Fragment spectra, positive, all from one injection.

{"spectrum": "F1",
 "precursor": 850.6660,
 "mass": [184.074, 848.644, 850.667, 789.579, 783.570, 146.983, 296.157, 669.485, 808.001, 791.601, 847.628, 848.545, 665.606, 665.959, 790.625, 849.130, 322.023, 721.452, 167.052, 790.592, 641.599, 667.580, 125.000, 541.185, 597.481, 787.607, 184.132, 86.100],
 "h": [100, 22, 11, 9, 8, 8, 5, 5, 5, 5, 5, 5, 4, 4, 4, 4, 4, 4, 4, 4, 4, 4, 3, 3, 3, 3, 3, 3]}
Likely the lipid PC O-42:5 (C50H92NO7P, [M+H]+). (p = 0.75). Elutes at 714 s.
Peak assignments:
- m/z 146.983 C4H4O4P+
- m/z 669.485 C38H70O7P+
- m/z 850.667 precursor

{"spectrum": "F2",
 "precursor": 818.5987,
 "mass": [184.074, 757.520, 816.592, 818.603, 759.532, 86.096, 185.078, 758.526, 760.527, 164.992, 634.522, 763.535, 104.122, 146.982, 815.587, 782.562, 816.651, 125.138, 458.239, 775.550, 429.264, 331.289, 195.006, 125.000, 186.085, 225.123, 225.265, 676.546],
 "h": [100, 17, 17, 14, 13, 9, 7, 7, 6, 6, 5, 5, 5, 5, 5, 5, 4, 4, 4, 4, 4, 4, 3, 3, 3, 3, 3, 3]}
Tentatively the lipid PC O-40:7 (C48H84NO7P, [M+H]+). (p = 0.58). Elutes at 715 s.
Peak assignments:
- m/z 86.096 C5H12N+
- m/z 759.532 C45H76O7P+
- m/z 760.527 C44H75NO7P+
- m/z 818.603 precursor

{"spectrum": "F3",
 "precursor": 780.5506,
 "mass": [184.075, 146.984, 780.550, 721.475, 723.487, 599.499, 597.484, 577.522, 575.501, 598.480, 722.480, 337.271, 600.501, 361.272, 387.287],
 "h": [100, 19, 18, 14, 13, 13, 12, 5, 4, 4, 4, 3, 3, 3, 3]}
Best ion formula, uncertain: C42H80NNaO8P+. Likely class: Glycerophospholipids. (p = 0.62). Elutes at 717 s.
Peak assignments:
- m/z 146.984 C4H4O4P+
- m/z 577.522 C37H69O4+
- m/z 721.475 C39H71NaO8P+
- m/z 723.487 C39H73NaO8P+
- m/z 780.550 precursor

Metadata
Organism or sample type: Homo sapiens
Mass spectrometer: maXis
Study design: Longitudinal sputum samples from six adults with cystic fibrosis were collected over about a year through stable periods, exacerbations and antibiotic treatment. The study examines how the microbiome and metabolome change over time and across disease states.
Sample metadata: material: sputum; method: Bruker maXis Impact II, C18 reversed-phase LC-MS/MS; extract: ethyl acetate and methanol; clinical group: cystic fibrosis
Dataset: Longitudinal CF Sputum Samples
Accession: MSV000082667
